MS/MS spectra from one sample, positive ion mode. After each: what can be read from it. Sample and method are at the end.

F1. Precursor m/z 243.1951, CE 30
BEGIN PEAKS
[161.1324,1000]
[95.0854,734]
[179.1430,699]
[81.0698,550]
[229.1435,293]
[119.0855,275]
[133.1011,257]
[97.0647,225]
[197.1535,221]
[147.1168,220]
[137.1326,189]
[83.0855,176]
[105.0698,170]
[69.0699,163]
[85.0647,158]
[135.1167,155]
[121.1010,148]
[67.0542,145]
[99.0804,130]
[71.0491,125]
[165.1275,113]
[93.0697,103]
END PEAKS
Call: Tentatively the lipid FA 12:1;O ethyl ester (C14H26O3, [M+H]+). (p = 0.65). RT = 3.8 min.
Assigned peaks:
67.0542 C5H7+ (loss of C9H20O3)
69.0699 C5H9+ (loss of C9H18O3)
71.0491 C4H7O+ (loss of C10H20O2)
81.0698 C6H9+ (loss of C8H18O3)
83.0855 C6H11+ (loss of C8H16O3)
85.0647 C5H9O+ (loss of C9H18O2)
93.0697 C7H9+ (loss of C7H18O3)
95.0854 C7H11+ (loss of C7H16O3)
97.0647 C6H9O+ (loss of C8H18O2)
99.0804 C6H11O+ (loss of C8H16O2)
105.0698 C8H9+ (loss of C6H18O3)
119.0855 C9H11+ (loss of C5H16O3)
121.1010 C9H13+ (loss of C5H14O3)
133.1011 C10H13+ (loss of C4H14O3)
137.1326 C10H17+ (loss of C4H10O3)
147.1168 C11H15+ (loss of C3H12O3)
161.1324 C12H17+ (loss of C2H10O3)
165.1275 C11H17O+ (loss of C3H10O2)
179.1430 C12H19O+ (loss of C2H8O2)
197.1535 C12H21O2+ (loss of C2H6O)

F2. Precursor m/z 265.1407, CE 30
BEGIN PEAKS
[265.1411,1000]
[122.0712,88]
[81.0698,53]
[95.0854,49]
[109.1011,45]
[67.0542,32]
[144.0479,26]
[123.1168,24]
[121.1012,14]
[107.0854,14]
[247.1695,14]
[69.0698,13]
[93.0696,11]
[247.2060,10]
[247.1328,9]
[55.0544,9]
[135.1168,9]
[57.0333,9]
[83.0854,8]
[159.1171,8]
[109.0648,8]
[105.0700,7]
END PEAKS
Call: C13H22NaO4+; most likely C13H22O4 as [M+Na]+. No structure assigned. (p = 0.82). RT = 3.8 min.
Assigned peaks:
55.0544 C4H7+
57.0333 C3H5O+
67.0542 C5H7+ (loss of C8H15NaO4)
69.0698 C5H9+ (loss of C8H13NaO4)
81.0698 C6H9+ (loss of C7H13NaO4)
83.0854 C6H11+ (loss of C7H11NaO4)
93.0696 C7H9+ (loss of C6H13NaO4)
95.0854 C7H11+ (loss of C6H11NaO4)
105.0700 C8H9+ (loss of C5H13NaO4)
107.0854 C8H11+ (loss of C5H11NaO4)
109.0648 C7H9O+ (loss of C6H13NaO3)
109.1011 C8H13+ (loss of C5H9NaO4)
121.1012 C9H13+ (loss of C4H9NaO4)
123.1168 C9H15+ (loss of C4H7NaO4)
135.1168 C10H15+ (loss of C3H7NaO4)
159.1171 C12H15+ (loss of CH7NaO4)
265.1411 C13H22NaO4+ (precursor)

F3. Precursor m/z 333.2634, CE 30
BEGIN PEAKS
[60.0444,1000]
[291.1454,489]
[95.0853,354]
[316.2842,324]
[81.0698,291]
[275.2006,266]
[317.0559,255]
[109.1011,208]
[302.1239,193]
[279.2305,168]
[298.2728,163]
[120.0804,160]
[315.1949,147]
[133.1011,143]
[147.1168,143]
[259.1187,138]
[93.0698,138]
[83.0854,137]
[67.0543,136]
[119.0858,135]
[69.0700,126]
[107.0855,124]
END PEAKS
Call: Fragments with one fitting formula: 133.1011 C10H13+, 120.0804 C8H10N+, 119.0858 C9H11+, 109.1011 C8H13+, 107.0855 C8H11+, 95.0853 C7H11+, 93.0698 C7H9+, 83.0854 C6H11+, 81.0698 C6H9+, 69.0700 C5H9+, 67.0543 C5H7+, 60.0444 C2H6NO+. Often a marker: 120.0804 (phenylalanine immonium); isomers are possible. RT = 3.8 min

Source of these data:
Species: Medicago sativa (alfalfa silage)
Mass spectrometer: Thermo Orbitrap Exploris 120
Sample: material: alfalfa silage; treatment: Lactiplantibacillus plantarum BX62 inoculation; method: positive mode; sample source: BX62 Silage; chromatography: Reversed phase; Phenomenex Kinetex HILIC (50 x 2.1 mm, 2.6 μm); factor: BX62 inoculation
Dataset: Silage-derived flavonoids reprogram rumen microbiota to improve milk fat synthesis via rumen-mammary gland axis
Accession: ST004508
